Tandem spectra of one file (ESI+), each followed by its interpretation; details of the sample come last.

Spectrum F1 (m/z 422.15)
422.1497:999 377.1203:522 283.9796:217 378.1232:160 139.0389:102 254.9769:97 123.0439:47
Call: By mass alone: 139.0389 C7H7O3+, 123.0439 C7H7O2+. Retention time: 77 s.

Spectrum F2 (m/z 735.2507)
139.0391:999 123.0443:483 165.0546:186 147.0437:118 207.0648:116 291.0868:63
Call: By mass alone: 139.0391 C7H7O3+, 123.0443 C7H7O2+. Retention time: 80 s.

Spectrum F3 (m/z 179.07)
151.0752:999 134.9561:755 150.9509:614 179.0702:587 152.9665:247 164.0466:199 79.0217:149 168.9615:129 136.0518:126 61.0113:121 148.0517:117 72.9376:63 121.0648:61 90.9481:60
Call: By mass alone: 121.0648 C8H9O+. Retention time: 77 s.

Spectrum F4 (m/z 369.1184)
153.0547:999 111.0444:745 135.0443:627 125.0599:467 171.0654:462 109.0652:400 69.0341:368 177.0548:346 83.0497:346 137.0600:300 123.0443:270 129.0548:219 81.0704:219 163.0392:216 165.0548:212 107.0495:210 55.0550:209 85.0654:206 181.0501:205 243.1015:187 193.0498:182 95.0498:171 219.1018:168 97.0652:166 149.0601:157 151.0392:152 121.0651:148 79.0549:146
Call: By mass alone: 171.0654 C8H11O4+, 153.0547 C8H9O3+, 137.0600 C8H9O2+, 129.0548 C6H9O3+, 125.0599 C7H9O2+, 123.0443 C7H7O2+, 121.0651 C8H9O+, 111.0444 C6H7O2+, 109.0652 C7H9O+, 107.0495 C7H7O+, 97.0652 C6H9O+, 95.0498 C6H7O+, 85.0654 C5H9O+, 83.0497 C5H7O+, 81.0704 C6H9+, 79.0549 C6H7+, 69.0341 C4H5O+. Retention time: 81 s.

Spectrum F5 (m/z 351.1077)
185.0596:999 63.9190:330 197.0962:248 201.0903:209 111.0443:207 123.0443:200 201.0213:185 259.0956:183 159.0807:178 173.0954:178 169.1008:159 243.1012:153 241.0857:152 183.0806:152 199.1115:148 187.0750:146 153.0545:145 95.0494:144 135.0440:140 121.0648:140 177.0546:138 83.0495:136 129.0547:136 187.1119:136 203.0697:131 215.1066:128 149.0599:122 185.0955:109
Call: By mass alone: 153.0545 C8H9O3+, 129.0547 C6H9O3+, 123.0443 C7H7O2+, 121.0648 C8H9O+, 111.0443 C6H7O2+, 95.0494 C6H7O+, 83.0495 C5H7O+. Retention time: 84 s.

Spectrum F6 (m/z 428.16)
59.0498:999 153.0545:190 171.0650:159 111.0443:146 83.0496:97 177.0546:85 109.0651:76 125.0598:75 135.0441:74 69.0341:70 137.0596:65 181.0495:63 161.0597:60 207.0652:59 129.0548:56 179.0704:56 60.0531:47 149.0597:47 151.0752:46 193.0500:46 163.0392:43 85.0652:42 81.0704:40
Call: By mass alone: 153.0545 C8H9O3+, 129.0548 C6H9O3+, 125.0598 C7H9O2+, 111.0443 C6H7O2+, 109.0651 C7H9O+, 83.0496 C5H7O+, 69.0341 C4H5O+, 59.0498 C3H7O+. Retention time: 82 s.

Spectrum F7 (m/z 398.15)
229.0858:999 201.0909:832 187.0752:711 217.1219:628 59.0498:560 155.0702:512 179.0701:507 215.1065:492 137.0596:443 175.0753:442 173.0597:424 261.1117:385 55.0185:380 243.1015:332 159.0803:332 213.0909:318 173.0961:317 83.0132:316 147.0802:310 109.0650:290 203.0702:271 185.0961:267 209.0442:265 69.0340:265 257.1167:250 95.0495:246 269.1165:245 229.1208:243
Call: By mass alone: 155.0702 C8H11O3+, 109.0650 C7H9O+, 95.0495 C6H7O+, 83.0132 C4H3O2+, 69.0340 C4H5O+, 59.0498 C3H7O+, 55.0185 C3H3O+. Retention time: 89 s.

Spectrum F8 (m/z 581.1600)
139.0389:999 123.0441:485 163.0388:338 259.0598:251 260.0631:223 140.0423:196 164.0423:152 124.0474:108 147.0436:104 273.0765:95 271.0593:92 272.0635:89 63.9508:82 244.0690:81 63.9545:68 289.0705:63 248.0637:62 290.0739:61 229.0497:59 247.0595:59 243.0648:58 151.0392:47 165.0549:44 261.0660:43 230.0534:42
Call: By mass alone: 139.0389 C7H7O3+, 123.0441 C7H7O2+. Retention time: 79 s.

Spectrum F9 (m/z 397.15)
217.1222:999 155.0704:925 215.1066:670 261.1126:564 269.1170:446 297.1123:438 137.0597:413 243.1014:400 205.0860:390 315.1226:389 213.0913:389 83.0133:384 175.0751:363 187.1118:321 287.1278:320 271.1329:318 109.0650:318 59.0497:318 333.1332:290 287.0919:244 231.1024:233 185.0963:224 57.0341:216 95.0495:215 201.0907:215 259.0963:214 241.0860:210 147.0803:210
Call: By mass alone: 155.0704 C8H11O3+, 109.0650 C7H9O+, 95.0495 C6H7O+, 83.0133 C4H3O2+, 59.0497 C3H7O+, 57.0341 C3H5O+. Retention time: 88 s.

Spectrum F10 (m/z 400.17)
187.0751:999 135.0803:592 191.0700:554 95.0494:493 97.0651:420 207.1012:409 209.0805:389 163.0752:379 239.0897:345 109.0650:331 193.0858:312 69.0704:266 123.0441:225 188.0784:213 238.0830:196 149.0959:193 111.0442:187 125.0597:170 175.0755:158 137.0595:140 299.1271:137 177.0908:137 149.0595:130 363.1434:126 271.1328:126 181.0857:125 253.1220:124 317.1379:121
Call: Ion formula probably C19H27O9+. The selected precursor is its M+1 isotope peak. Estimated probability 0.50. Retention time: 75 s.

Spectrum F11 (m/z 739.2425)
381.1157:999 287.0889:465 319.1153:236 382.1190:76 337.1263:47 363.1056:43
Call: No confident match or formula. Retention time: 87 s.

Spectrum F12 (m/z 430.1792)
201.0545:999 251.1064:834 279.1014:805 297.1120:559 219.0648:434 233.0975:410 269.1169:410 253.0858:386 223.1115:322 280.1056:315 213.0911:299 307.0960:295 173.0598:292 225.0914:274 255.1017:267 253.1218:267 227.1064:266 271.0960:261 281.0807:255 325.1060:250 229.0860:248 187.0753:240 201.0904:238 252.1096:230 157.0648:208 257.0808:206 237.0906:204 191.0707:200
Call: Not annotated. Retention time: 89 s.

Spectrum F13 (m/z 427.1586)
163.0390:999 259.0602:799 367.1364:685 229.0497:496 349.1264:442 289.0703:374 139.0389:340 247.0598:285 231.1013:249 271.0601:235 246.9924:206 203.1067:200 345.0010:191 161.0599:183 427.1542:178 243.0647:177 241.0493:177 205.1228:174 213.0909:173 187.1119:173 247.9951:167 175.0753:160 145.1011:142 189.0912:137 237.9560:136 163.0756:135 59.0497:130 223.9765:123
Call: By mass alone: 145.1011 C11H13+, 139.0389 C7H7O3+, 59.0497 C3H7O+. Retention time: 78 s.

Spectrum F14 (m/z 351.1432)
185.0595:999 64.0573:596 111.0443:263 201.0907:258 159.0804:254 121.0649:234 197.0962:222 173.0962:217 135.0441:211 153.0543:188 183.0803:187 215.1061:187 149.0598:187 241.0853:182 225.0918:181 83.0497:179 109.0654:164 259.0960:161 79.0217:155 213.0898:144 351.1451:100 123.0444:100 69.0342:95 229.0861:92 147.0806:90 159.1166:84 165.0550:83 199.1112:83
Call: By mass alone: 159.1166 C12H15+, 123.0444 C7H7O2+, 121.0649 C8H9O+, 111.0443 C6H7O2+, 109.0654 C7H9O+, 83.0497 C5H7O+. Retention time: 86 s.

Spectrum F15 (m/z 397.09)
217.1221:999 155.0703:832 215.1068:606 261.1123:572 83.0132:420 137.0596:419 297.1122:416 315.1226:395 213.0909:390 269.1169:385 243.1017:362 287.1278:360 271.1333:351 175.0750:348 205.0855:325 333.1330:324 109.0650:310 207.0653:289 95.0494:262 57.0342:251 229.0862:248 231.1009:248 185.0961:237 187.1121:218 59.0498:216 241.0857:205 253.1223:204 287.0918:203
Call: Likely calcium adduct ion: CaC12H23NO11+. Estimated probability 0.63. Retention time: 88 s.

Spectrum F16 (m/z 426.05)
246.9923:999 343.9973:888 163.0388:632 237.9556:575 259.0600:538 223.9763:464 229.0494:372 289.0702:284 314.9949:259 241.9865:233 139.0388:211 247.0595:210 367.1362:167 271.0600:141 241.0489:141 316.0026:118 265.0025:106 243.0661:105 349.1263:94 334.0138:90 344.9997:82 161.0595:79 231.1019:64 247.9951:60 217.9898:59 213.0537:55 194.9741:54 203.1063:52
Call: Likely calcium adduct ion: CaC16H19N2O7Cl+. Estimated probability 0.59. Retention time: 78 s.

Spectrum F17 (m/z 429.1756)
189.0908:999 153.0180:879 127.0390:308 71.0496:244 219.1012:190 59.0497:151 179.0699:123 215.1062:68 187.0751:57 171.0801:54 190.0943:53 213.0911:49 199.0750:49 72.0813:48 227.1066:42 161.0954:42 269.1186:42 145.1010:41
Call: By mass alone: 127.0390 C6H7O3+, 71.0496 C4H7O+, 59.0497 C3H7O+. Retention time: 86 s.

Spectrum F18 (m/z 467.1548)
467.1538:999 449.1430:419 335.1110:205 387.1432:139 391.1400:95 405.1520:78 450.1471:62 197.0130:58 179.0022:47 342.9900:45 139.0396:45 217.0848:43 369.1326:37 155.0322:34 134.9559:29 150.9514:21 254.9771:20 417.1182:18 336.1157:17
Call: By mass alone: 139.0396 C7H7O3+. Retention time: 80 s.

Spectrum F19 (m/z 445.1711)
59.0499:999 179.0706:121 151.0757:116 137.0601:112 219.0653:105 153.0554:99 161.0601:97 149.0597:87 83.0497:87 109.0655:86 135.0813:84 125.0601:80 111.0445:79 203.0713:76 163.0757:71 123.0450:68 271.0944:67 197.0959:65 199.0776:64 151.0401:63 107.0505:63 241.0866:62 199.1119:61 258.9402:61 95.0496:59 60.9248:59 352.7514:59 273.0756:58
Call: By mass alone: 151.0757 C9H11O2+, 137.0601 C8H9O2+, 125.0601 C7H9O2+, 111.0445 C6H7O2+, 109.0655 C7H9O+, 95.0496 C6H7O+, 83.0497 C5H7O+. Retention time: 80 s.

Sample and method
Organism: Euphorbiaceae
Acquired on: Q-Exactive Plus
Preparation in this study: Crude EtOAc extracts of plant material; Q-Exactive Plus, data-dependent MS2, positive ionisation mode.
This injection: extract: ethyl acetate; setting: New Caledonia; material: plant crude extract; method: Q-Exactive Plus, ddMS2, positive mode
Study: New Caledonian Euphorbiaceae part1
Keywords: euphorbiaceae, new-caledonia
MassIVE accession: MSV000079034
